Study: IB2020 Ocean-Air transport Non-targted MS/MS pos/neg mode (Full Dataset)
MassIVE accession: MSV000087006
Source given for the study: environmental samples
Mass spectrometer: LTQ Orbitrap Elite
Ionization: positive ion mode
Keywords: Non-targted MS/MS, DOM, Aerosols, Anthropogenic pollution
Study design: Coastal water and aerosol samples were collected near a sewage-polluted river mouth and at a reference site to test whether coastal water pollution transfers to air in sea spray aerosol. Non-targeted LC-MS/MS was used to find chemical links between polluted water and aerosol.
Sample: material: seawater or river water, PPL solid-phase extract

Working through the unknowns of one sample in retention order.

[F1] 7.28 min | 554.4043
INTENSE [over 30%]: m/z 312.216 [C17H30NO4+]; 519.384; 536.392 [C31H54NO6+ (loss of H2O)]; 537.395; 554.401 [C31H56NO7+ precursor]
MODERATE [5 to 30%]: m/z 156.101 [C8H14NO2+]; 313.219; 462.356 [C28H48NO4+ (loss of C3H8O3)]; 480.367 [C28H50NO5+ (loss of C3H6O2)]; 518.381 [C31H52NO5+ (loss of 2 H2O)]
Annotation: Ion C31H56NO7+, likely [M+H]+ of C31H55NO7; structure open.

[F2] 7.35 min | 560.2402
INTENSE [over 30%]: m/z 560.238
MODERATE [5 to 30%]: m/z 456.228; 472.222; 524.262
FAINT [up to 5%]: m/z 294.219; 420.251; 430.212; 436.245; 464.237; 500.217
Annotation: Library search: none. Formula: undetermined. Neutral losses: HCl to 524.262, C2H4O2 to 500.217.

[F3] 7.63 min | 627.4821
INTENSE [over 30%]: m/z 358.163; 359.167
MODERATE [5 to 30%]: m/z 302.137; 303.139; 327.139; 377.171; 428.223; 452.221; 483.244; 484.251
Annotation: Tentative composition C36H67O8+. A better scan would help confirm this.

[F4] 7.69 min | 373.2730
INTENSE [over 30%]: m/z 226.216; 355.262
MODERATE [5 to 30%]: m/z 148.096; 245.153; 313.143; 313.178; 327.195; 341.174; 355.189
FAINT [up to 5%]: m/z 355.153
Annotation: Ion C24H37O3+, likely [M+H]+ of C24H36O3; structure open.

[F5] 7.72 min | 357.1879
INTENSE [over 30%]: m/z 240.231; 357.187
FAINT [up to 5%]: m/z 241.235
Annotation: Tentative composition C16H30NaO7+. A better scan would help confirm this.

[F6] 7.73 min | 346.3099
INTENSE [over 30%]: m/z 346.309 [C23H40NO+ precursor]
MODERATE [5 to 30%]: m/z 254.247 [C16H32NO+ (loss of C7H8)]
FAINT [up to 5%]: m/z 91.054 [C7H7+]; 136.111 [C9H14N+]; 255.250
Annotation: [M]+ of C23H40NO; a weak lead is CC(=O)CCCCCCCCCCCC[N+](C)(C)Cc1ccccc1 or something close to it. Likely class: Benzene and substituted derivatives.
Candidates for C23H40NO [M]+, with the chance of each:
CC(=O)CCCCCCCCCCCC[N+](C)(C)Cc1ccccc1: 51%
not listed: 49%

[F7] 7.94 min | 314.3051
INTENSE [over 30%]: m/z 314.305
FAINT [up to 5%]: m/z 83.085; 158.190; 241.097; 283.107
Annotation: Composition C19H40NO2+; not identified further.

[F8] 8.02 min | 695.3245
INTENSE [over 30%]: m/z 533.269 [C27H42NaO9+ (loss of C6H10O5)]; 695.321 [C33H52NaO14+ precursor]
MODERATE [5 to 30%]: m/z 365.104 [C12H22NaO11+]; 534.273
FAINT [up to 5%]: m/z 347.093 [C12H20NaO10+]; 421.130
Annotation: Tentative composition C33H52NaO14+.

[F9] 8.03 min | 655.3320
INTENSE [over 30%]: m/z 85.028 [C4H5O2+]; 91.038 [C3H7O3+]; 93.069 [C7H9+]; 97.028 [C5H5O2+]; 119.084 [C9H11+]; 127.038 [C6H7O3+]; 131.085 [C10H11+]; 161.131 [C12H17+]; 291.167; 331.226 [C21H31O3+]
Annotation: Tentative composition C33H51O13+.

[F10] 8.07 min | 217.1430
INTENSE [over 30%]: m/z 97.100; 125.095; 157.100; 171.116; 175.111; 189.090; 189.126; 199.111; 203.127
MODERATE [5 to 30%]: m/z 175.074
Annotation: Ion C11H21O4+, likely [M+H]+ of C11H20O4; structure open.

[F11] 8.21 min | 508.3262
INTENSE [over 30%]: m/z 104.106 [C5H14NO+]; 132.101 [C6H14NO2+]; 508.324 [C28H46NO7+ precursor]
MODERATE [5 to 30%]: m/z 105.110; 178.107 [C7H16NO4+]
Annotation: [M+H]+ of C28H45NO7; probably CCC=CCC=CCC=CCC=CCC=CCC(=O)OCC(O)COC(OCC[N+](C)(C)C)C(=O)[O-] or a near isomer.
Candidates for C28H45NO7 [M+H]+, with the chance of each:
CCC=CCC=CCC=CCC=CCC=CCC(=O)OCC(O)COC(OCC[N+](C)(C)C)C(=O)[O-]: 71%
not listed: 29%

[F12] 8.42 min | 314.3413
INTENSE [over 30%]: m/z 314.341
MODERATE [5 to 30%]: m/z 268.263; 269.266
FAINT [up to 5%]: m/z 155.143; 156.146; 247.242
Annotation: Tentative composition C20H44NO+. A better scan would help confirm this.

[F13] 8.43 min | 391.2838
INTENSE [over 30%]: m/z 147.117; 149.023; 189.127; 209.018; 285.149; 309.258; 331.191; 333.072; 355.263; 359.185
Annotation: Ion C24H39O4+, likely [M+H]+ of C24H38O4; structure open.

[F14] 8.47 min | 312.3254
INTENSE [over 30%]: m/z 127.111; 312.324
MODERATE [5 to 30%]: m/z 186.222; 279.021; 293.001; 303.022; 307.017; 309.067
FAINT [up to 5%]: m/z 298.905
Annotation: Composition C20H42NO+; not identified further. A better scan would help confirm this.

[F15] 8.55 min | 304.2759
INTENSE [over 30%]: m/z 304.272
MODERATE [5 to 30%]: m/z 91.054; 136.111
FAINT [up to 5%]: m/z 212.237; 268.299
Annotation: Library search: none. Formula candidates: C18H39ClN+ (score 0.09, explains 100%). Neutral losses: HCl to 268.299. Small ions: 136.111 C9H14N+, 91.054 C7H7+. Commonly read as 91.054 (benzyl or tropylium), though other structures fit.

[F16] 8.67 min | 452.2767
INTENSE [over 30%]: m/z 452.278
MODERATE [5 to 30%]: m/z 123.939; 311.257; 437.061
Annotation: Tentative composition C21H43NO7P+.

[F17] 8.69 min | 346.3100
INTENSE [over 30%]: m/z 211.205 [C14H27O+ (loss of C9H13N)]
MODERATE [5 to 30%]: m/z 136.111 [C9H14N+]; 212.208; 346.311 [C23H40NO+ precursor]
Annotation: Ion C23H40NO+, likely [M]+ of C23H40NO; structure open. Likely class: Benzene and substituted derivatives.
Candidates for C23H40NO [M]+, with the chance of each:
CCCCCCCCCCC(=O)CCC[N+](C)(C)Cc1ccccc1 (in silico): 10%
CCCCCCCCCC(=O)CCCC[N+](C)(C)Cc1ccccc1 (in silico): 5%
CCCCCCCCCCCC(=O)CC[N+](C)(C)Cc1ccccc1 (in silico): 3%
not listed: 82%

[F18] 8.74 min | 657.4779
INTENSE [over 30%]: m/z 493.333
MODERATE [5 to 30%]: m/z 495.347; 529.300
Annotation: Tentative composition C33H69O12+. A better scan would help confirm this. Some main peaks are unassigned, so the spectrum may be mixed.

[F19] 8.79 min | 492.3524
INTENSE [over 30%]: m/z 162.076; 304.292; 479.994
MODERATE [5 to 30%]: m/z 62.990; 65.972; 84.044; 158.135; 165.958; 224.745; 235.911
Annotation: Tentative composition C25H50NO8+. A better scan would help confirm this.

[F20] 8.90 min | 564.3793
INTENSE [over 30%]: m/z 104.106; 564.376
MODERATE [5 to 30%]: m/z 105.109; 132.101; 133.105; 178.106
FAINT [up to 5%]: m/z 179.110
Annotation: [M+H]+ of C32H51NO7; a weak lead is LDGCC 22:6, CCC=CCC=CCC=CCC=CCC=CCC=CCCC(=O)OCC(O)COC(OCC[N+](C)(C)C)C(=O)[O-] or something close to it. What was isolated is the M+2 isotope of that ion.

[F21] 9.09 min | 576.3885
INTENSE [over 30%]: m/z 104.106 [C5H14NO+]; 192.122 [C8H18NO4+]; 385.272 [C25H37O3+ (loss of C8H17NO4)]
MODERATE [5 to 30%]: m/z 93.069 [C7H9+]; 119.085 [C9H11+]; 131.085 [C10H11+]; 193.126; 248.148 [C11H22NO5+]; 386.276; 413.267 [C26H37O4+ (loss of C7H17NO3)]
Annotation: Tentative composition C33H54NO7+.

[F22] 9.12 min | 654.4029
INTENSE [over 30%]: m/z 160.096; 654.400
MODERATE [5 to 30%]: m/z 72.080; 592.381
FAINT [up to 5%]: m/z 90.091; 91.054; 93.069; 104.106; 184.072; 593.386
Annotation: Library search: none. Formula candidates: C35H60NO8S+ (score 0.79, explains 100%). Under C35H60NO8S+: assigned ions: 592.381 C33H54NO8+, 160.096 C7H14NO3+, 104.106 C5H14NO+, 93.069 C7H9+, 91.054 C7H7+, 90.091 C4H12NO+, 72.080 C4H10N+.

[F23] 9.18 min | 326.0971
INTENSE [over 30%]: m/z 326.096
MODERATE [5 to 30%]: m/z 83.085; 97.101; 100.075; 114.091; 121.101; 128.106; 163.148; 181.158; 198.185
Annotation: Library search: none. Formula: undetermined. Small ions: 128.106 C7H14NO+, 121.101 C9H13+, 114.091 C6H12NO+, 100.075 C5H10NO+, 97.101 C7H13+, 83.085 C6H11+.

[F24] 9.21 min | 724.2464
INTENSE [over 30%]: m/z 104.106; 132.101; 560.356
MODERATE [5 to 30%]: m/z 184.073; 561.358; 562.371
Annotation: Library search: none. Formula: undetermined. Small ions: 132.101 C6H14NO2+, 104.106 C5H14NO+. Commonly read as 104.106 (choline), though other structures fit.

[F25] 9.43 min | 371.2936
INTENSE [over 30%]: m/z 371.291 [C25H39O2+ precursor]
MODERATE [5 to 30%]: m/z 135.116 [C10H15+]; 201.163 [C15H21+ (loss of C10H18O2)]; 215.178 [C16H23+ (loss of C9H16O2)]; 229.194 [C17H25+ (loss of C8H14O2)]; 243.210 [C18H27+ (loss of C7H12O2)]; 261.183 [C17H25O2+ (loss of C8H14)]; 275.199 [C18H27O2+ (loss of C7H12)]; 325.328; 339.266 [C24H35O+ (loss of CH4O)]
Annotation: Composition C25H39O2+; not identified further. Likely class: Steroids and steroid derivatives.

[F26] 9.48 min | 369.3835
INTENSE [over 30%]: m/z 324.325 [C21H42NO+ (loss of C2H7N)]; 369.382 [C23H49N2O+ precursor]
MODERATE [5 to 30%]: m/z 325.328
Annotation: [M+H]+ of C23H48N2O; probably Stearamidopropyl dimethylamine, CCCCCCCCCCCCCCCCCC(=O)NCCCN(C)C or a near isomer. Likely class: Fatty Acyls.
Candidates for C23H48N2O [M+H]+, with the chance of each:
Stearamidopropyl dimethylamine, CCCCCCCCCCCCCCCCCC(=O)NCCCN(C)C: 78%
N-[3-(dimethylamino)propyl]-16-methylheptadecanamide, CC(C)CCCCCCCCCCCCCCC(=O)NCCCN(C)C: 3%
not listed: 19%

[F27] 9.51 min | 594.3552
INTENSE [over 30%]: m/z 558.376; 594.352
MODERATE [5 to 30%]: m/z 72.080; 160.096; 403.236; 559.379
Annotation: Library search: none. Formula: undetermined. Neutral losses: HCl to 558.376. Small ions: 160.096 C7H14NO3+, 72.080 C4H10N+.

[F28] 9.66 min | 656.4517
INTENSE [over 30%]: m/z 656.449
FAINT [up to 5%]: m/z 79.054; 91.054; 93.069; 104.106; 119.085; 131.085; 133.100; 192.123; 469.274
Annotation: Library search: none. Formula: undetermined. Small ions: 133.100 C10H13+, 131.085 C10H11+, 119.085 C9H11+, 104.106 C5H14NO+, 93.069 C7H9+, 91.054 C7H7+, 79.054 C6H7+. Commonly read as 104.106 (choline), 91.054 (benzyl or tropylium), though other structures fit.

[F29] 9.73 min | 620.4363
INTENSE [over 30%]: m/z 620.434 [C32H62NO10+ precursor]
MODERATE [5 to 30%]: m/z 75.044 [C3H7O2+]
FAINT [up to 5%]: m/z 85.028 [C4H5O2+]; 104.106; 160.097; 192.122 [C8H18NO4+]; 364.195 [C16H30NO8+]; 397.295; 486.377 [C27H52NO6+ (loss of C5H10O4)]; 487.380
Annotation: Tentative composition C32H62NO10+. A better scan would help confirm this.

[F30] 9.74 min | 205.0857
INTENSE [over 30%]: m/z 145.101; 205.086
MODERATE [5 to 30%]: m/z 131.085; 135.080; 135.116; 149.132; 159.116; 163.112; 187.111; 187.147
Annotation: Composition C12H13O3+; not identified further.

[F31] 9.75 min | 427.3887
INTENSE [over 30%]: m/z 324.325 [C21H42NO+ (loss of C4H9NO2)]
MODERATE [5 to 30%]: m/z 159.076 [C6H11N2O3+]; 171.856; 172.985; 231.134; 261.029; 262.155; 263.250; 353.152; 409.301
Annotation: Ion C25H51N2O3+, likely [M+H]+ of C25H50N2O3; structure open.
Candidates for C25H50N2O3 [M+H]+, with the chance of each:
carboxymethyl-dimethyl-[3-(octadecanoylamino)propyl]azanium, CCCCCCCCCCCCCCCCCC(=O)NCCC[N+](C)(C)CC(=O)[O-]: 36%
CC(C)CCCCCCCCCCCCCCC(=O)NCCC[N+](C)(C)CC(=O)[O-]: 5%
not listed: 59%

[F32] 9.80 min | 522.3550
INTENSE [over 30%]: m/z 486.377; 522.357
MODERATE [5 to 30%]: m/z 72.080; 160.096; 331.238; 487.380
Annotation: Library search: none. Formula: undetermined. Neutral losses: HCl to 486.377. Small ions: 160.096 C7H14NO3+, 72.080 C4H10N+.

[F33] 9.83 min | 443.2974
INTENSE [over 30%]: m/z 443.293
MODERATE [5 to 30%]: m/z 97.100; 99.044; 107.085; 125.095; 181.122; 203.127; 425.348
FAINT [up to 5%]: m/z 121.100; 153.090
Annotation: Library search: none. Formula candidates: C22H44NaO7+ (score 0.09, explains 82%). Small ions: 125.095 C8H13O+, 121.100 C9H13+, 107.085 C8H11+, 99.044 C5H7O2+, 97.100 C7H13+.

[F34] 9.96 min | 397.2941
INTENSE [over 30%]: m/z 89.059; 121.064 [C8H9O+]; 133.085; 165.090 [C10H13O2+]; 271.153 [C14H23O5+ (loss of C9H18)]; 397.292 [C23H41O5+ precursor]
MODERATE [5 to 30%]: m/z 71.085 [C5H11+]; 85.101 [C6H13+]; 209.116 [C12H17O3+ (loss of C11H24O2)]; 247.205 [C17H27O+ (loss of C6H14O4)]
Annotation: [M+H]+ of C23H40O5; a weak lead is nonoxynol 4, CCCCCCCCCc1ccc(OCCOCCOCCOCCO)cc1 or something close to it.
Candidates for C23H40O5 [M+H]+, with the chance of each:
CCCCCCC(C)(C)c1ccc(OCCOCCOCCOCCO)cc1: 25%
nonoxynol 4, CCCCCCCCCc1ccc(OCCOCCOCCOCCO)cc1: 19%
not listed: 56%
